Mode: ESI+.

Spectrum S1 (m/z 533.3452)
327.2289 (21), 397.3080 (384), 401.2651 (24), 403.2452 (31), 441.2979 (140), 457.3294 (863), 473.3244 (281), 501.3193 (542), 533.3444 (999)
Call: Neutral losses: CH4O to 501.3193, C2H4O2 to 473.3244. Candidate ion formulas, none certain: C29H50NaO7+ (86% of fragment height). Top candidate: [M+Na]+ of C29H50O7. If C29H50NaO7+: main product ions: 501.3193 C28H46NaO6+, 457.3294 C27H46NaO4+, 441.2979 C26H42NaO4+, 397.3080 C25H42NaO2+. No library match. Retention time: 21.1 min.

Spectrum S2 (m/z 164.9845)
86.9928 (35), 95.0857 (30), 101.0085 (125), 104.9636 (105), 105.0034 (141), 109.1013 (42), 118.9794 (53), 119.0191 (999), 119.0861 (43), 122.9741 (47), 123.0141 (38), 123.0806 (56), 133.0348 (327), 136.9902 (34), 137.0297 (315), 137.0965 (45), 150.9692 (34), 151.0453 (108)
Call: Neutral losses: C2H4O2 to 104.9636. No formula scored well. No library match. Retention time: 21.4 min.

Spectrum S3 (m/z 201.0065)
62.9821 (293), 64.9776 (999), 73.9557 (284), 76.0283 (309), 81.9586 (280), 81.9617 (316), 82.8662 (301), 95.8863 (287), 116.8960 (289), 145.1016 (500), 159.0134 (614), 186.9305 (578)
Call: Likely inorganic or metal-containing ion. Retention time: 22.0 min.

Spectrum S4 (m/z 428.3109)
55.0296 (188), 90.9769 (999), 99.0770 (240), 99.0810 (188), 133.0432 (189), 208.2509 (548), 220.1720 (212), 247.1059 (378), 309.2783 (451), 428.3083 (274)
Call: Small ions: 99.0810 C6H11O+, 55.0296 C2H3N2+. No formula scored well. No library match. Retention time: 23.5 min.

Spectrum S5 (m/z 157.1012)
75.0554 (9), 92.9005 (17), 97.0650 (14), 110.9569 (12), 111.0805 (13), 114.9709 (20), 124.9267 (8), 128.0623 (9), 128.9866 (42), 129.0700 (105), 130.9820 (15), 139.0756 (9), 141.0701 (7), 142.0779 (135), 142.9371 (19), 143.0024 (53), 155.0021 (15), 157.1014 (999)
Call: Best ion formula, uncertain: C12H13+. The call may need more than this one scan. Retention time: 26.1 min.
Peak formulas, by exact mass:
- 129.0700 C10H9+
- 141.0701 C11H9+
- 142.0779 C11H10+•
- 157.1014 precursor

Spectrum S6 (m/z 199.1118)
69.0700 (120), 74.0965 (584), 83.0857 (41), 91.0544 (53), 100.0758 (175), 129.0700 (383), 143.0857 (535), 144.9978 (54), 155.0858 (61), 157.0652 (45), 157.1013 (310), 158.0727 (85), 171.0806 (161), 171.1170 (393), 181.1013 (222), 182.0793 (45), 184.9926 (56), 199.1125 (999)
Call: Composition C14H15O+; not identified further. Retention time: 26.7 min.
Peak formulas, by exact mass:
- 69.0700 C5H9+
- 83.0857 C6H11+
- 91.0544 C7H7+
- 129.0700 C10H9+
- 143.0857 C11H11+
- 155.0858 C12H11+
- 157.0652 C11H9O+
- 157.1013 C12H13+
- 158.0727 C11H10O+•
- 171.0806 C12H11O+
- 171.1170 C13H15+
- 181.1013 C14H13+
- 199.1125 precursor

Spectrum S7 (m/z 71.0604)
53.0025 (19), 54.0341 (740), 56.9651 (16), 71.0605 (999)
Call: Tentatively Aminopropionitrile, N#CCCN or a related isomer (C3H6N2, [M+H]+). Class: Organonitrogen compounds. Retention time: 27.1 min.
Peak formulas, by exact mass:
- 54.0341 C3H4N+
- 71.0605 precursor
Ranked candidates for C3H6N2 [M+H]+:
- 47% Aminopropionitrile, N#CCCN
- 53% none of these

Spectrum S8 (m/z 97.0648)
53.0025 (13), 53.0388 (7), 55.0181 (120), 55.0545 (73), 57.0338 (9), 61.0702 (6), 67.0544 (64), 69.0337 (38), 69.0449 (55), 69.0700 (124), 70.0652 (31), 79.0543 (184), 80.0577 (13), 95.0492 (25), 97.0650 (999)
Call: Neutral losses: H2O to 79.0543, CO to 69.0700, C2H2O to 55.0545, C3H6 to 55.0181. Small ions: 95.0492 C6H7O+, 79.0543 C6H7+, 69.0700 C5H9+, 69.0449 C3H5N2+, 69.0337 C4H5O+, 67.0544 C5H7+, 55.0545 C4H7+, 55.0181 C3H3O+. No formula scored well. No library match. Retention time: 27.5 min.

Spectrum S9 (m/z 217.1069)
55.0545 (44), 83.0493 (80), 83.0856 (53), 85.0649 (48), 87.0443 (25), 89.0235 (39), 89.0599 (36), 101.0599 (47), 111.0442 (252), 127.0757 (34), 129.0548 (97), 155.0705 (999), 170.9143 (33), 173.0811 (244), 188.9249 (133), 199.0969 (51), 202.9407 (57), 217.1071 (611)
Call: Likely formula C10H16O5 ([M+H]+, ion C10H17O5+). Retention time: 30.0 min.
Peak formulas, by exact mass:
- 55.0545 C4H7+
- 83.0493 C5H7O+
- 83.0856 C6H11+
- 85.0649 C5H9O+
- 101.0599 C5H9O2+
- 111.0442 C6H7O2+
- 129.0548 C6H9O3+
- 155.0705 C8H11O3+
- 173.0811 C8H13O4+
- 199.0969 C10H15O4+
- 217.1071 precursor
Ranked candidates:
- 21% Lactone G (AA-DEG), O=C1CCCCC(=O)OCCOCCO1 as [M+H]+
- 6% bis(2-hydroxyethyl) hexanedioate, O=C(CCCCC(=O)OCCO)OCCO as [M+H-H2O]+
- 73% none of these

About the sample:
Acquired on: Q Exactive HF
Preparation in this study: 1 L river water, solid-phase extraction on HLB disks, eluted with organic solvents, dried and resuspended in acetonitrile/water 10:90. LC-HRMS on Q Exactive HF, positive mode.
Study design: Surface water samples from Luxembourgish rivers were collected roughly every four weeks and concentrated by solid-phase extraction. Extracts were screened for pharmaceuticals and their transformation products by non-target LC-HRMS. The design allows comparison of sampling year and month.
Method: LC-HRMS Q Exactive HF, positive mode
Extract: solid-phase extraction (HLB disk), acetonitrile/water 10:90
Setting: river, Luxembourg monitoring
Material: river surface water
Study: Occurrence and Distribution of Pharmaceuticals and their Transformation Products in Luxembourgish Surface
